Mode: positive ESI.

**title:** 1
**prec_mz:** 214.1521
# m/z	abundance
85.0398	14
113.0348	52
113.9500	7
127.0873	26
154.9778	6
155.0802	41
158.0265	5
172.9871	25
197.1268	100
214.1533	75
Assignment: Mass differences fit NH3 to 197.1268. It comes off at 887 s.

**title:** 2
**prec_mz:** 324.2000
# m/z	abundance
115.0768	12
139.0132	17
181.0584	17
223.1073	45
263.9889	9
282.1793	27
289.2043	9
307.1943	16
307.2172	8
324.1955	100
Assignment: Ion formula probably C14H30NO7+. The call may need more than this one scan. It comes off at 903 s.

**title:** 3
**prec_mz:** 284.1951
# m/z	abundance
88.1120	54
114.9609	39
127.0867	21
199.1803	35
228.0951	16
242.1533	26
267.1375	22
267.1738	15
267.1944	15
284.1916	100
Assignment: Low-mass fragments fit 127.0867 C6H11N2O+, 88.1120 C5H14N+. It comes off at 1030 s.

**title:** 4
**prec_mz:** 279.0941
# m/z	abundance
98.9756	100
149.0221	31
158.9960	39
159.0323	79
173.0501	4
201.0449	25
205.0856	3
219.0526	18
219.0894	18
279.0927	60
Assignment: Reads as metal adduct ion. (p = 0.62). It comes off at 1085 s.

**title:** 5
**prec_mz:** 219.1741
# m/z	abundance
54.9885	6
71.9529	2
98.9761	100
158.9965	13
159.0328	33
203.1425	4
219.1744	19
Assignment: Ion formula probably C15H23O+. The call may need more than this one scan. Some main peaks are unassigned, so the spectrum may be mixed. It comes off at 1125 s.

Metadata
Source: Homo sapiens
Material: plasma
Title: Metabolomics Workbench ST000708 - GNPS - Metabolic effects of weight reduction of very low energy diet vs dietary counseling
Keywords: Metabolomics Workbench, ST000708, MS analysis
